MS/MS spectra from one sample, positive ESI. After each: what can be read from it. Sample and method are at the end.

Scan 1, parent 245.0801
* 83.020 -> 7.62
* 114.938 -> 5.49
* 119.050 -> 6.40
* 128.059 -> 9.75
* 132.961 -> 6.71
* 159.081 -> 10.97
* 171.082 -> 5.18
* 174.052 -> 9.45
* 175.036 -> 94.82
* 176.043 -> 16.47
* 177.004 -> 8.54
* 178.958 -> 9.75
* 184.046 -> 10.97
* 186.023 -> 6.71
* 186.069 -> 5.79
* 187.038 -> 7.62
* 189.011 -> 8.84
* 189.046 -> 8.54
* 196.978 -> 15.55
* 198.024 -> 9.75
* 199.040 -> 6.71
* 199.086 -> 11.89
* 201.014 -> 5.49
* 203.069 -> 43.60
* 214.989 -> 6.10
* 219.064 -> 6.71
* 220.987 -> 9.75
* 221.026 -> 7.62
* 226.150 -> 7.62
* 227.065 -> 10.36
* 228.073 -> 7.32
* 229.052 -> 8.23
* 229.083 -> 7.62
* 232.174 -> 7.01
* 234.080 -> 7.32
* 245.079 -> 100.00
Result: Best ion formula, uncertain: C14H13O4+. Class: Coumarins and derivatives. It comes off at 3.3 min.
Assigned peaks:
- 175.036: C10H7O3+ (loss of C4H6O)
- 187.038: C11H7O3+ (loss of C3H6O)
- 203.069: C12H11O3+ (loss of C2H2O)
- 219.064: C12H11O4+ (loss of C2H2)
- 245.079: precursor
Candidates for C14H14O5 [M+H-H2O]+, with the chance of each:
- 30% Khellactone, CC1(C)Oc2ccc3ccc(=O)oc3c2C(O)C1O
- 70% other

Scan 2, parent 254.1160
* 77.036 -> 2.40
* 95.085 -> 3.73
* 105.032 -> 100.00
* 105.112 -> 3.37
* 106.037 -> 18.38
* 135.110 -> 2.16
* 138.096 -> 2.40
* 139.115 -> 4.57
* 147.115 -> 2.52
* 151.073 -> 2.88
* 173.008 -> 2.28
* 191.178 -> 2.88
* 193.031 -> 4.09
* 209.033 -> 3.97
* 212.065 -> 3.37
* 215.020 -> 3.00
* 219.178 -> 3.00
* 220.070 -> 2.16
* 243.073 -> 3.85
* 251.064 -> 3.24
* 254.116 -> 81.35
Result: Best ion formula, uncertain: C16H16NO2+. This scan alone may not settle the call. It comes off at 3.2 min.
Assigned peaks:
- 105.032: C7H5O+ (loss of C9H11NO)
- 254.116: precursor

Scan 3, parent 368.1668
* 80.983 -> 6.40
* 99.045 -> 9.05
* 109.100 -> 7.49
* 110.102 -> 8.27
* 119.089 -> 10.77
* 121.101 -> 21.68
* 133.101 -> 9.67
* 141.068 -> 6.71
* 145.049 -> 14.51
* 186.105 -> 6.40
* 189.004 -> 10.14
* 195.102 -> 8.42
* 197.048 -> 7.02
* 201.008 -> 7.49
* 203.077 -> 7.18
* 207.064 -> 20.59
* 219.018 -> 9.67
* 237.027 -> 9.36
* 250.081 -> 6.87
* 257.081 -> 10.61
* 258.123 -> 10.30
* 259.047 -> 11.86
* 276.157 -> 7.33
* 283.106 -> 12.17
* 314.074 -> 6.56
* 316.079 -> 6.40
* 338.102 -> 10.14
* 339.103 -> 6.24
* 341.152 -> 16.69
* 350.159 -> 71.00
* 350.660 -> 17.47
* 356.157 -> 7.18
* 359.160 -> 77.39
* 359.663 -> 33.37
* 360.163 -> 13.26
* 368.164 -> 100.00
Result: Small ions: 133.101 C10H13+, 121.101 C9H13+, 99.045 C5H7O2+. It comes off at 3.1 min.

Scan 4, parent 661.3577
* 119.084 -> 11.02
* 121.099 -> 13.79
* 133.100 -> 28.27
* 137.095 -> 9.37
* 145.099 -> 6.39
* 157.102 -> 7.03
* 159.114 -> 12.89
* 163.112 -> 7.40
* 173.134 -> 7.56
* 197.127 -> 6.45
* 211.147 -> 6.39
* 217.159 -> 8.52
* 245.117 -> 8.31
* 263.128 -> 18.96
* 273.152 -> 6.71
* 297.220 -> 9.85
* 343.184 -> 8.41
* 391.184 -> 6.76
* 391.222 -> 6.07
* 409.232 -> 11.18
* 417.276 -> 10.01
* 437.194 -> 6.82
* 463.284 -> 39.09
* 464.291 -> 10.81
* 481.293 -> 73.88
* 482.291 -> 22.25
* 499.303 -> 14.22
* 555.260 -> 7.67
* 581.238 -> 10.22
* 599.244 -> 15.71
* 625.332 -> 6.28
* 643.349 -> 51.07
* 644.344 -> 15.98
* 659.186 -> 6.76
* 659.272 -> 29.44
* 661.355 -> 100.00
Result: Best ion formula, uncertain: C36H53O11+. It comes off at 3.1 min.
Assigned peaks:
- 119.084: C9H11+
- 121.099: C9H13+
- 133.100: C10H13+
- 137.095: C9H13O+
- 145.099: C11H13+
- 159.114: C12H15+
- 211.147: C16H19+
- 217.159: C15H21O+
- 245.117: C15H17O3+
- 263.128: C15H19O4+
- 297.220: C21H29O+
- 391.222: C26H31O3+
- 409.232: C26H33O4+
- 417.276: C29H37O2+
- 481.293: C30H41O5+ (loss of C6H12O6)
- 499.303: C30H43O6+ (loss of C6H10O5)
- 625.332: C36H49O9+ (loss of 2 H2O)
- 661.355: precursor

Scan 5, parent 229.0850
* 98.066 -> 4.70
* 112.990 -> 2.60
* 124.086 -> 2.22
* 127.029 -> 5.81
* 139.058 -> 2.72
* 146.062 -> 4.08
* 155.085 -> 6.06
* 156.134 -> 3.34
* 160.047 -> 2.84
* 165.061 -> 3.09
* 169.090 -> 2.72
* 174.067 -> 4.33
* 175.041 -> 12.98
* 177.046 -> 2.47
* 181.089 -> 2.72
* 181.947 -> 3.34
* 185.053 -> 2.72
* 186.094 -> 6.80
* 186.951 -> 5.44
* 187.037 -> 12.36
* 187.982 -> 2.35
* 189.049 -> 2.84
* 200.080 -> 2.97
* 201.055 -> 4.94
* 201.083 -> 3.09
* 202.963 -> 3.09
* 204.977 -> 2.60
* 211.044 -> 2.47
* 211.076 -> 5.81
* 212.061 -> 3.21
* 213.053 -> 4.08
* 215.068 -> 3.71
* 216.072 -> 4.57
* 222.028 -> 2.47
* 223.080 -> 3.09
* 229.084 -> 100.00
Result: Ion formula C14H13O3+; adduct and structure open. It comes off at 3.1 min.

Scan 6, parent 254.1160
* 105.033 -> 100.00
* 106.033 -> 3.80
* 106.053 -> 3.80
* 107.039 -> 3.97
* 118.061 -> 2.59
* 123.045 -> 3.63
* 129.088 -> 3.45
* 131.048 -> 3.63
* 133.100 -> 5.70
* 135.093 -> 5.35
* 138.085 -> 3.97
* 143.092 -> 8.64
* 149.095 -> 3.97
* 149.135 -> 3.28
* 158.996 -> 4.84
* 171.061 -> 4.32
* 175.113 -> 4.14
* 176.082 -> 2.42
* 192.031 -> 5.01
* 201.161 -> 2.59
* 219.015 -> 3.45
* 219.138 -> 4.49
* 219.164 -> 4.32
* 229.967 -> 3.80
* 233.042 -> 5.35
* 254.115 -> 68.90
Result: Best ion formula, uncertain: C16H16NO2+. It comes off at 3.2 min.
Assigned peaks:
- 105.033: C7H5O+ (loss of C9H11NO)
- 133.100: C10H13+ (loss of C6H3NO2)
- 254.115: precursor

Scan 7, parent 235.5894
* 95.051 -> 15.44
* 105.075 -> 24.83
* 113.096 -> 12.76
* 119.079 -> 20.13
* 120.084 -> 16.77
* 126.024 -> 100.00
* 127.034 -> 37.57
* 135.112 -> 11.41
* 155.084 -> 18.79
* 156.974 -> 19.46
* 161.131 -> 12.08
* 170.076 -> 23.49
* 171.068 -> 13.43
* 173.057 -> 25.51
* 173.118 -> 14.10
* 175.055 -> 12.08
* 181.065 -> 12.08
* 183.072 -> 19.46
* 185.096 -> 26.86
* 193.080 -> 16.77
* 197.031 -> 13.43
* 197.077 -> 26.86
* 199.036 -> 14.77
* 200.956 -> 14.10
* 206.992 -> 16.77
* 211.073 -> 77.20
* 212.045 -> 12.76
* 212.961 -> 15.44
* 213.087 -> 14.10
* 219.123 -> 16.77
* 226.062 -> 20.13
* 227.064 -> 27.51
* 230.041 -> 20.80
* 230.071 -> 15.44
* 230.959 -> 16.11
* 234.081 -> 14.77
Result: No annotation. It comes off at 3.2 min.

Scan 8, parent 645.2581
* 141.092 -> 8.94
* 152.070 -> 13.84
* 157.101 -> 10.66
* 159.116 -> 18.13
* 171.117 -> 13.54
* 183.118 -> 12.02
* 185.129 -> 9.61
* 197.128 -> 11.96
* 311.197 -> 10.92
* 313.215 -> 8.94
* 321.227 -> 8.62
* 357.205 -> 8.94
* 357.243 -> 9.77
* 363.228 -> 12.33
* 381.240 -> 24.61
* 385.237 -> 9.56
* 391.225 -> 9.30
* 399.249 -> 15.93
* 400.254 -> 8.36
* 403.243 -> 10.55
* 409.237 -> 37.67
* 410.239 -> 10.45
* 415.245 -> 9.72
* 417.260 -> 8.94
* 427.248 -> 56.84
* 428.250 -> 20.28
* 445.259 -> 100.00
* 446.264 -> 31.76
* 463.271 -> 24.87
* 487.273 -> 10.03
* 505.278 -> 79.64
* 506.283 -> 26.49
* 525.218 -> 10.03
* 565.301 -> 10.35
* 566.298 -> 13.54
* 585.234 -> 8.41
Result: C30H45O13S+; most likely C30H44O13S as [M+H]+. No structure assigned. It comes off at 3.2 min.
Assigned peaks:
- 157.101: C12H13+
- 159.116: C12H15+
- 171.117: C13H15+
- 183.118: C11H19S+
- 311.197: C21H27O2+
- 321.227: C16H33O6+
- 357.243: C20H37O3S+
- 363.228: C25H31O2+
- 391.225: C23H35O3S+
- 399.249: C25H35O4+
- 565.301: C30H45O10+ (loss of SO3)
- 585.234: C28H41O11S+ (loss of C2H4O2)

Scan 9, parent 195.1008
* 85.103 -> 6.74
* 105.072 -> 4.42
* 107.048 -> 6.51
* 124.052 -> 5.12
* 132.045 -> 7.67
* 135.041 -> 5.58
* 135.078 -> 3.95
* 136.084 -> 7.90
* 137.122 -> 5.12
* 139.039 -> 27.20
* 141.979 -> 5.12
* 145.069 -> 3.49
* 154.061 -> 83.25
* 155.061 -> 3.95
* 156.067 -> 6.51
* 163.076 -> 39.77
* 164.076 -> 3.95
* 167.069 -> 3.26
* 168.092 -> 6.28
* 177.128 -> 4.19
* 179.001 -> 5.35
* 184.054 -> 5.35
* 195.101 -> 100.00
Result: Ion formula C11H15O3+; adduct and structure open. This scan alone may not settle the call. It comes off at 3.3 min.
Assigned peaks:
- 107.048: C7H7O+ (loss of C4H8O2)
- 135.078: C9H11O+ (loss of C2H4O2)
- 139.039: C7H7O3+ (loss of C4H8)
- 195.101: precursor

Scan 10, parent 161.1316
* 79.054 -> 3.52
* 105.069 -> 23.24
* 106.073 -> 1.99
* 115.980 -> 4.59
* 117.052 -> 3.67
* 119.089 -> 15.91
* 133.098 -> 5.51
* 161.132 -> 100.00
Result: Ion formula C12H17+; adduct and structure open. This scan alone may not settle the call. It comes off at 3.1 min.

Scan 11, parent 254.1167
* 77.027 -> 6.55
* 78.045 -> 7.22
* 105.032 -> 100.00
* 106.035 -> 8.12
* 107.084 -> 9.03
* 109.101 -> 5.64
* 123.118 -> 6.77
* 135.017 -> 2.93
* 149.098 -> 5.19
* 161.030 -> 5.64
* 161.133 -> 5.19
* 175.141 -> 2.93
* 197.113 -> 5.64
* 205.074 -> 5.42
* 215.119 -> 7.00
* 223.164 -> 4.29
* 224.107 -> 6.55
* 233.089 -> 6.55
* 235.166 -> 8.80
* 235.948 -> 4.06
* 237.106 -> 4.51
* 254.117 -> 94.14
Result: Best ion formula, uncertain: C16H16NO2+. It comes off at 3.1 min.
Assigned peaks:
- 105.032: C7H5O+ (loss of C9H11NO)
- 107.084: C8H11+ (loss of C8H5NO2)
- 224.107: C15H14NO+ (loss of CH2O)
- 254.117: precursor

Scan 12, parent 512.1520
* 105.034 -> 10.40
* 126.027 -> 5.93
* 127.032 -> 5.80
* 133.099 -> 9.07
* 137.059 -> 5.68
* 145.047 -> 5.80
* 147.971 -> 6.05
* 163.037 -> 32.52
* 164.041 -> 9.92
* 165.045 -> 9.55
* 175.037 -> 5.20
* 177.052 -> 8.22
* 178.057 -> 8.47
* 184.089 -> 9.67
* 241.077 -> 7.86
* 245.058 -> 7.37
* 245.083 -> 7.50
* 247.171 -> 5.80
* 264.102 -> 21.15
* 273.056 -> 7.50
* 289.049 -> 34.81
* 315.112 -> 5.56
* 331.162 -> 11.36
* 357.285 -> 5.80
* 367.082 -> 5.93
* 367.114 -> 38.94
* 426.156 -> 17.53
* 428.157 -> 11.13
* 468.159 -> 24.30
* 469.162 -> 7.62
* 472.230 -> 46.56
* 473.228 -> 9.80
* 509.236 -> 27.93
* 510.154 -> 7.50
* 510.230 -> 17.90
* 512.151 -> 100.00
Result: C24H27NNaO10+; most likely C24H27NO10 as [M+Na]+. No structure assigned. This scan alone may not settle the call. It comes off at 3.1 min.
Assigned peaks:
- 105.034: C7H5O+
- 137.059: C8H9O2+
- 163.037: C9H7O3+
- 175.037: C10H7O3+
- 177.052: C8H10NaO3+
- 245.083: C7H17O9+
- 273.056: C9H14NaO8+
- 289.049: C9H14NaO9+
- 331.162: C21H24NaO2+ (loss of C3H3NO8)
- 367.082: C20H15O7+ (loss of C4H12NNaO3)
- 468.159: C23H27NNaO8+ (loss of CO2)
- 512.151: precursor

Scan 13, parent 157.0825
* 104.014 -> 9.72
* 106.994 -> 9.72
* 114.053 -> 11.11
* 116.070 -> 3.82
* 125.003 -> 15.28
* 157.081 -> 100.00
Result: Best ion formula, uncertain: C6H14NaO3+. This spectrum alone may not be enough to confirm it. It comes off at 3.3 min.

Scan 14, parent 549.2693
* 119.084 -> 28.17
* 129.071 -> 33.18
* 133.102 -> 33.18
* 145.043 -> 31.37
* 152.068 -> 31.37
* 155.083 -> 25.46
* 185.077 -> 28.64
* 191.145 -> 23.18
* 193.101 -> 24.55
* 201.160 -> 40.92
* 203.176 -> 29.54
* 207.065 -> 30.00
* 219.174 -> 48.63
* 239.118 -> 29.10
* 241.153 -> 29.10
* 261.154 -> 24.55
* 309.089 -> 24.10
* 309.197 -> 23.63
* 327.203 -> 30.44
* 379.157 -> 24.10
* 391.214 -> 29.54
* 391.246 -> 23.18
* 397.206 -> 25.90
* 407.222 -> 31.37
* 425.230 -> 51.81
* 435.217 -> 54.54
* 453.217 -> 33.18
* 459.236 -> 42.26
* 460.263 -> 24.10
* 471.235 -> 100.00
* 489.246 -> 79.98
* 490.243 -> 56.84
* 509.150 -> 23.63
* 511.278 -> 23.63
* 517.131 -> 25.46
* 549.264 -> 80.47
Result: Best ion formula, uncertain: C29H41O10+. This scan alone may not settle the call. It comes off at 3.3 min.

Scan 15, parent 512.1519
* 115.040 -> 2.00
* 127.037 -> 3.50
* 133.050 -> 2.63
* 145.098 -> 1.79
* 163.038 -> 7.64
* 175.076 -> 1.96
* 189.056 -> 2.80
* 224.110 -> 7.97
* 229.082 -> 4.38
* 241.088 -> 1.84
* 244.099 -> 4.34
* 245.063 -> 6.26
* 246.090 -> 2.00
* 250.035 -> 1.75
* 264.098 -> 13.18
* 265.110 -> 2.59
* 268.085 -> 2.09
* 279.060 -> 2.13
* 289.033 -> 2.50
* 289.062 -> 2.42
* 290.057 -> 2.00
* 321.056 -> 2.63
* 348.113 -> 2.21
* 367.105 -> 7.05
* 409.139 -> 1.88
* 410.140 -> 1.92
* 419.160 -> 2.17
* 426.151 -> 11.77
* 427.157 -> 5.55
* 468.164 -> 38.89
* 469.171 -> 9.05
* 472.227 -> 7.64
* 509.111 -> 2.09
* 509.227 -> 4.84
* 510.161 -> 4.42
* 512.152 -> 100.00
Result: C24H27NNaO10+; most likely C24H27NO10 as [M+Na]+. No structure assigned. This scan alone may not settle the call. It comes off at 3.1 min.
Assigned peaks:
- 133.050: C5H9O4+
- 163.038: C9H7O3+
- 224.110: C8H18NO6+
- 229.082: C12H14NaO3+
- 241.088: C8H17O8+
- 244.099: C7H18NO8+
- 246.090: C17H12NO+
- 250.035: C11H8NO6+
- 279.060: C15H12NaO4+
- 289.033: C14H9O7+
- 468.164: C23H27NNaO8+ (loss of CO2)
- 512.152: precursor

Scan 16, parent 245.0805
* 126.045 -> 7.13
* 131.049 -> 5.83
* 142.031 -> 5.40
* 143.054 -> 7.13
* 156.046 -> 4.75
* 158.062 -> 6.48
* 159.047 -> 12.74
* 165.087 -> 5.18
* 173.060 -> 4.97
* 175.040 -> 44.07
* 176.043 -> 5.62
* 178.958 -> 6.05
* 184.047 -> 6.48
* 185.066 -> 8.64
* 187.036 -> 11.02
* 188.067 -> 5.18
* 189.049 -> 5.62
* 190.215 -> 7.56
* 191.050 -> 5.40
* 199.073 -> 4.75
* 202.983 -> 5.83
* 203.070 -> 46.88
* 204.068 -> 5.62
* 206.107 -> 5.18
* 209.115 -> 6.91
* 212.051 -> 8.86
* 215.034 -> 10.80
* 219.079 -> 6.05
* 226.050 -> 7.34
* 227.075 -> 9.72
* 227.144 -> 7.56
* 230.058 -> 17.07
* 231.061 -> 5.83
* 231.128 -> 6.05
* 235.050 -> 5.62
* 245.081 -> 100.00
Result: Best ion formula, uncertain: C14H13O4+. It comes off at 3.4 min.

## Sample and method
Species: Citrus sinensis
Acquired on: maXis 4G
Preparation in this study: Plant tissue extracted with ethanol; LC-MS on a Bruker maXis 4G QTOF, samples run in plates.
Material: Leaf
Genotype: rootstock: Swingle
Hlb disease rating: 5
Strain: Valencia
Project: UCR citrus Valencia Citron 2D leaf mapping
